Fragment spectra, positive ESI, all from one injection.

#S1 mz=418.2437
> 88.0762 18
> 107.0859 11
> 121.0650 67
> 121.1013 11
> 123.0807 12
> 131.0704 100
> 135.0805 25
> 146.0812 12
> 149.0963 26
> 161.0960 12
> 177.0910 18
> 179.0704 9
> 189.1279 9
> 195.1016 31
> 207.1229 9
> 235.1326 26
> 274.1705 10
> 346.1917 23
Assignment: Tentative formulas, best first: C20H36NO8+, score 0.66. Assuming C20H36NO8+: fragment formulas: 207.1229 C9H19O5+, 195.1016 C11H15O3+, 189.1279 C13H17O+, 179.0704 C10H11O3+, 177.0910 C11H13O2+, 161.0960 C11H13O+, 149.0963 C10H13O+, 135.0805 C9H11O+, 131.0704 C6H11O3+, 123.0807 C8H11O+, 121.1013 C9H13+, 121.0650 C8H9O+, 107.0859 C8H11+. Elutes at 408 s.

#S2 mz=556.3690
> 86.0606 12 [C4H8NO+]
> 87.0446 3 [C4H7O2+]
> 88.0762 10 [C4H10NO+]
> 100.0761 9 [C5H10NO+]
> 112.0760 2 [C6H10NO+]
> 117.0547 8 [C5H9O3+]
> 118.0865 2 [C5H12NO2+]
> 131.0703 2 [C6H11O3+]
> 145.0860 3 [C7H13O3+]
> 146.0811 27 [C6H12NO3+]
> 158.1173 2 [C8H16NO2+]
> 160.0966 2 [C7H14NO3+]
> 172.0968 11 [C8H14NO3+]
> 188.1284 3 [C9H18NO3+]
> 190.1073 19 [C8H16NO4+]
> 248.1492 4 [C11H22NO5+]
> 538.3058 4
> 556.3733 100 [precursor]
Assignment: Tentative composition C27H50N5O7+. The call may need more than this one scan. Elutes at 364 s.

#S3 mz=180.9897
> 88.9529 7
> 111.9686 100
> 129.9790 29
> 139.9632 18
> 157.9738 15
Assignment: Likely inorganic or metal-containing ion. Elutes at 37 s.

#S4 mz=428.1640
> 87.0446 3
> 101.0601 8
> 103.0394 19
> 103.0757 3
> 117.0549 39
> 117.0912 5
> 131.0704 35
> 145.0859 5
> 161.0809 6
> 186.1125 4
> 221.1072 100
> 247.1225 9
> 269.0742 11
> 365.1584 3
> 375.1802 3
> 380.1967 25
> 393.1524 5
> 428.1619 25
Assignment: Fragments with one fitting formula: 161.0809 C7H13O4+, 131.0704 C6H11O3+, 117.0549 C5H9O3+, 103.0394 C4H7O3+, 101.0601 C5H9O2+. Tentative formulas, best first: C22H26N3O4S+, score 0.42. Elutes at 357 s.

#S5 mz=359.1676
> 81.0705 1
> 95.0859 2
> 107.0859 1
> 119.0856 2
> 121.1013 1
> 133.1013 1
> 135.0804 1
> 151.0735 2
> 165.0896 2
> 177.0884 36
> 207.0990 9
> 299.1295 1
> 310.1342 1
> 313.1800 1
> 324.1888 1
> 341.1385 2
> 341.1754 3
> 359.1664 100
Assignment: Tentative formulas, best first: C15H28NaO8+, score 0.21. Elutes at 411 s.

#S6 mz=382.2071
> 86.0606 11 [C4H8NO+]
> 88.0763 6 [C4H10NO+]
> 100.0762 6 [C5H10NO+]
> 102.0919 3 [C5H12NO+]
> 116.0709 10 [C5H10NO2+]
> 117.0549 3 [C5H9O3+]
> 132.0657 26 [C5H10NO3+]
> 153.0549 4 [C8H9O3+]
> 158.0812 9 [C7H12NO3+]
> 176.0919 23 [C7H14NO4+]
> 194.1023 5 [C7H16NO5+]
> 204.1235 4 [C9H18NO4+]
> 220.1178 3 [C9H18NO5+]
> 234.1335 7 [C10H20NO5+]
> 310.1861 20 [C13H28NO7+ (loss of C3H4O2)]
> 364.2012 3
> 365.1214 3
> 382.2073 100 [precursor]
Assignment: Tentative composition C16H32NO9+. A better scan would help confirm this. Elutes at 203 s.

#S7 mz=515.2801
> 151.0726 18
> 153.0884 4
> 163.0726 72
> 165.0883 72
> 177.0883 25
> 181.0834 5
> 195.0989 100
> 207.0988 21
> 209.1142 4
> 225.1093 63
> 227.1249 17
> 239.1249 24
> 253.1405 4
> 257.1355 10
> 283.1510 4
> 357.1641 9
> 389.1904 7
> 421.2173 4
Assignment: No annotation. Elutes at 317 s.

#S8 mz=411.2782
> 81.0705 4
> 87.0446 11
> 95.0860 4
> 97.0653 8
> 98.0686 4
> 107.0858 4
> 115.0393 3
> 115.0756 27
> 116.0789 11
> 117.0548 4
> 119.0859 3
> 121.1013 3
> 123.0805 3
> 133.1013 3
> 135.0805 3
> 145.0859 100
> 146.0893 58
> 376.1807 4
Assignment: Fragments with one fitting formula: 145.0859 C7H13O3+, 115.0756 C6H11O2+, 97.0653 C6H9O+, 87.0446 C4H7O2+. Elutes at 483 s.

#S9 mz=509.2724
> 273.1672 10 [C12H26NaO5+]
> 331.1727 100 [C14H28NaO7+]
> 509.2730 86 [precursor]
Assignment: Likely formula C25H42O9 ([M+Na]+, ion C25H42NaO9+). Another ion of the same compound would help confirm this. Elutes at 524 s.

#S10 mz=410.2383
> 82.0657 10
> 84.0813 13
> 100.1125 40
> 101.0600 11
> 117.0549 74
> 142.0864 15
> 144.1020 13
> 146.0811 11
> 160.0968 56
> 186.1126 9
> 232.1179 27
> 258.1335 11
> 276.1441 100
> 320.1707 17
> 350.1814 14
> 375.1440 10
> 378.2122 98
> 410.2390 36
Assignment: Mass differences fit CH4O to 378.2122. Tentative formulas, best first: C18H36NO9+, score 0.84. Assuming C18H36NO9+: fragments: 378.2122 C17H32NO8+, 350.1814 C15H28NO8+, 320.1707 C14H26NO7+, 276.1441 C12H22NO6+, 232.1179 C10H18NO5+, 186.1126 C9H16NO3+, 160.0968 C7H14NO3+, 117.0549 C5H9O3+, 101.0600 C5H9O2+. Elutes at 245 s.

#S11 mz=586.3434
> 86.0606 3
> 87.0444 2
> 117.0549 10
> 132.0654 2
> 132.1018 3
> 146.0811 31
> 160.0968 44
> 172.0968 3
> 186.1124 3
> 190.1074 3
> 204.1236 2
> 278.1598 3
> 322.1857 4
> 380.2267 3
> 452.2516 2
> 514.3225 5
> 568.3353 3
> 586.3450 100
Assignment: Fragments with one fitting formula: 172.0968 C8H14NO3+, 160.0968 C7H14NO3+, 146.0811 C6H12NO3+, 132.1018 C6H14NO2+, 132.0654 C5H10NO3+, 117.0549 C5H9O3+, 86.0606 C4H8NO+. Elutes at 314 s.

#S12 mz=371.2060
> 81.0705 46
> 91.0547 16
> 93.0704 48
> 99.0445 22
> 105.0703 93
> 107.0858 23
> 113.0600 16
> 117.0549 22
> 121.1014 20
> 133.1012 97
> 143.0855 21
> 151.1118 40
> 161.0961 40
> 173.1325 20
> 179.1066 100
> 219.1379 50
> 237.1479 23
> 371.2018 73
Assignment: Tentative formulas, best first: C19H31O7+, score 0.83. Assuming C19H31O7+: main product ions: 237.1479 C14H21O3+, 219.1379 C14H19O2+, 179.1066 C11H15O2+, 173.1325 C13H17+, 161.0961 C11H13O+, 151.1118 C10H15O+, 143.0855 C11H11+, 133.1012 C10H13+, 121.1014 C9H13+, 117.0549 C5H9O3+, 113.0600 C6H9O2+, 107.0858 C8H11+, 105.0703 C8H9+, 99.0445 C5H7O2+, 93.0704 C7H9+, 91.0547 C7H7+, 81.0705 C6H9+. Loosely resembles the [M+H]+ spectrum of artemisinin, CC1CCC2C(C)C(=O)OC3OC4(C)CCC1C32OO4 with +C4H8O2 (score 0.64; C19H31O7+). Elutes at 466 s.

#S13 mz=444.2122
> 83.0861 2
> 116.0496 2
> 117.0549 31 [C5H9O3+]
> 129.0910 3
> 132.0809 3
> 144.0807 15 [C10H10N+]
> 147.0439 5 [C9H7O2+]
> 163.0753 2
> 187.1118 4
> 188.0706 22 [C11H10NO2+]
> 229.1225 3
> 231.1378 5 [C15H19O2+]
> 263.1641 4
> 275.1640 3
> 349.2010 9 [C20H29O5+ (loss of C3HN3O)]
> 363.1338 100 [C21H19N2O4+ (loss of C2H11NO2)]
> 395.1611 3
> 409.2215 13
Assignment: Tentative composition C23H30N3O6+. Elutes at 524 s.

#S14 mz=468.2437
> 88.0763 13 [C4H10NO+]
> 102.0554 12 [C4H8NO2+]
> 116.0709 93 [C5H10NO2+]
> 128.0708 13 [C6H10NO2+]
> 142.0863 7 [C7H12NO2+]
> 145.0857 6 [C7H13O3+]
> 146.0812 9 [C6H12NO3+]
> 160.0969 8 [C7H14NO3+]
> 204.1230 14 [C9H18NO4+]
> 262.1286 26 [C11H20NO6+]
> 288.1440 8 [C13H22NO6+]
> 306.1544 20 [C13H24NO7+]
> 408.2233 6 [C18H34NO9+ (loss of C2H4O2)]
> 415.1798 6
> 433.1471 7
> 433.1972 8
> 451.1596 7
> 468.2445 100 [precursor]
Assignment: Tentative composition C20H38NO11+. Elutes at 319 s.

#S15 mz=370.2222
> 97.1000 17
> 103.0378 27
> 113.0947 18
> 119.0477 17
> 139.1116 14 [C9H15O+]
> 157.1223 19 [C9H17O2+]
> 175.1117 32 [C12H15O+]
> 223.0600 23
> 243.1380 17 [C16H19O2+]
> 257.1526 22
> 275.1632 27
> 285.1478 15 [C18H21O3+ (loss of CH11NO3)]
> 289.1792 36 [C18H25O3+ (loss of CH7NO3)]
> 303.1590 27 [C18H23O4+ (loss of CH9NO2)]
> 317.1743 21 [C19H25O4+ (loss of 2 H2O + NH3)]
> 321.1696 23 [C18H25O5+ (loss of CH7NO)]
> 335.1851 100 [C19H27O5+ (loss of H2O + NH3)]
> 353.1959 18 [C19H29O6+ (loss of NH3)]
Assignment: Likely formula C19H28O6 ([M+NH4]+, ion C19H32NO6+). A better scan would help confirm this. Elutes at 518 s.

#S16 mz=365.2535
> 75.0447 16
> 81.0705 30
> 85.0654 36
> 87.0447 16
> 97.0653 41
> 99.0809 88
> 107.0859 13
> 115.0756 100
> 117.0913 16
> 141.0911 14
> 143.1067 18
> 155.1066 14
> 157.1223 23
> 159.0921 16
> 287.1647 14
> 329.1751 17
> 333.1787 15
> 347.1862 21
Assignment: Tentative formulas, best first: C18H37O7+, score 0.51. If right, neutral C18H36O7, [M+H]+. Assuming C18H37O7+: peaks explained: 157.1223 C9H17O2+, 155.1066 C9H15O2+, 143.1067 C8H15O2+, 141.0911 C8H13O2+, 117.0913 C6H13O2+, 115.0756 C6H11O2+, 107.0859 C8H11+, 99.0809 C6H11O+, 97.0653 C6H9O+, 87.0447 C4H7O2+, 85.0654 C5H9O+, 81.0705 C6H9+, 75.0447 C3H7O2+. Elutes at 401 s.

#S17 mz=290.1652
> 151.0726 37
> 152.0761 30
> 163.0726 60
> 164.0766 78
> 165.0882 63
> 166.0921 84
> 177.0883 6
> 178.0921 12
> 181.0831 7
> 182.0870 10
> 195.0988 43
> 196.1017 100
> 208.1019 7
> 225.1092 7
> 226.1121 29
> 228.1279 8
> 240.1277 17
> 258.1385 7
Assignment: Tentative composition C10H21N6O4+. The selected precursor is its M+1 isotope peak. Elutes at 207 s.

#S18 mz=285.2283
> 83.0861 2
> 86.0969 4 [C5H12N+]
> 98.0968 2
> 100.1124 5 [C6H14N+]
> 117.1388 3
> 126.0914 5 [C7H12NO+]
> 143.1178 100 [C7H15N2O+]
> 151.0736 2
> 165.0888 4
> 182.0964 8
> 209.0783 2
> 267.1153 3
> 285.2282 40 [precursor]
Assignment: Tentative composition C14H29N4O2+. Elutes at 260 s.

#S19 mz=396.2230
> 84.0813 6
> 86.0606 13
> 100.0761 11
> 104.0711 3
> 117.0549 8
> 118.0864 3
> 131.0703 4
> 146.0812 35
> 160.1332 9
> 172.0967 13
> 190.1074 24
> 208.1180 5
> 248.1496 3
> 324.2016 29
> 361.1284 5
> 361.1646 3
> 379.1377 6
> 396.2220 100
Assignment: Tentative formulas, best first: C17H34NO9+, score 0.79. Assuming C17H34NO9+: fragments: 324.2016 C14H30NO7+, 248.1496 C11H22NO5+, 208.1180 C8H18NO5+, 190.1074 C8H16NO4+, 172.0967 C8H14NO3+, 160.1332 C8H18NO2+, 131.0703 C6H11O3+, 117.0549 C5H9O3+. Elutes at 244 s.

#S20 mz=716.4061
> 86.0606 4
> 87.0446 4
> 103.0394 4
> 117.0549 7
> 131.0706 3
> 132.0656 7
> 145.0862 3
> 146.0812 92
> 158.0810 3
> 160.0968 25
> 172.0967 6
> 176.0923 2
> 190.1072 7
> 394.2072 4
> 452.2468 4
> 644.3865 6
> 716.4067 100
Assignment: Tentative formulas, best first: C32H62NO16+, score 0.74; C43H59NO6P+, score 0.23. Assuming C32H62NO16+: peaks explained: 644.3865 C29H58NO14+, 394.2072 C17H32NO9+, 190.1072 C8H16NO4+, 172.0967 C8H14NO3+, 160.0968 C7H14NO3+, 146.0812 C6H12NO3+, 132.0656 C5H10NO3+, 117.0549 C5H9O3+, 103.0394 C4H7O3+, 87.0446 C4H7O2+, 86.0606 C4H8NO+. Elutes at 388 s.

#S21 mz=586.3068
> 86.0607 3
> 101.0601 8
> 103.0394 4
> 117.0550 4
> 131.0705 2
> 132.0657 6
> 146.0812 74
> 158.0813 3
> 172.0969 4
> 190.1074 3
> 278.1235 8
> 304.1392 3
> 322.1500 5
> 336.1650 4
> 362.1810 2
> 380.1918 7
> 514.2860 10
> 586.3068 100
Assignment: Tentative formulas, best first: C25H48NO14+, score 0.88. Assuming C25H48NO14+: fragment formulas: 514.2860 C22H44NO12+, 380.1918 C16H30NO9+, 336.1650 C14H26NO8+, 322.1500 C13H24NO8+, 304.1392 C13H22NO7+, 278.1235 C11H20NO7+, 190.1074 C8H16NO4+, 172.0969 C8H14NO3+, 117.0550 C5H9O3+, 103.0394 C4H7O3+, 101.0601 C5H9O2+. Elutes at 277 s.

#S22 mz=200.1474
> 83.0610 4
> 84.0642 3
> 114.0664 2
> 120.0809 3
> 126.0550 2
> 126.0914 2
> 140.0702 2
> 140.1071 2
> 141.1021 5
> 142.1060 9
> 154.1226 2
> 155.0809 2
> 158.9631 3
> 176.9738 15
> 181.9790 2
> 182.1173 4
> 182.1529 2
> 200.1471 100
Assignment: No annotation. Elutes at 54 s.

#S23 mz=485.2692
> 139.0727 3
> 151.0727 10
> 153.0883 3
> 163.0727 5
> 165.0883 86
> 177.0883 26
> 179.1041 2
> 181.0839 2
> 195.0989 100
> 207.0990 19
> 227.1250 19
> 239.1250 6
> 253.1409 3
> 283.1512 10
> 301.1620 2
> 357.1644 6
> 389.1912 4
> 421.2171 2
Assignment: Tentative composition C20H41N2O11+. Another ion of the same compound would help confirm this. Elutes at 315 s.

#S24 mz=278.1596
> 75.0447 3
> 85.0653 5 [C5H9O+]
> 87.0446 2
> 100.1125 5 [C6H14N+]
> 113.0600 100 [C6H9O2+]
> 116.1072 3
> 117.0548 2
> 126.0914 2
> 180.1747 3
> 187.0965 28 [C9H15O4+ (loss of C3H9NO2)]
> 204.1015 7
> 216.1134 13
> 218.1166 2
> 234.1241 14
> 246.1354 4
> 260.1034 47
> 260.1288 5
> 261.1340 5 [C12H21O6+ (loss of NH3)]
Assignment: Tentative composition C12H24NO6+. Elutes at 187 s.

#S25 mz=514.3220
> 103.0758 14 [C5H11O2+]
> 115.0756 3
> 117.0549 15 [C5H9O3+]
> 117.0913 5 [C6H13O2+]
> 131.0704 100 [C6H11O3+]
> 189.1123 4 [C9H17O4+]
> 303.1591 2
Assignment: Likely formula C23H44O11 ([M+NH4]+, ion C23H48NO11+). Elutes at 449 s.

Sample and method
Source given for the study: environmental samples
MS platform: Q Exactive
Preparation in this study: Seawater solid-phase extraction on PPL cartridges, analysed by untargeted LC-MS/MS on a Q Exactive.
Extract: PPL solid-phase extraction
Material: coastal sea water DOM
Data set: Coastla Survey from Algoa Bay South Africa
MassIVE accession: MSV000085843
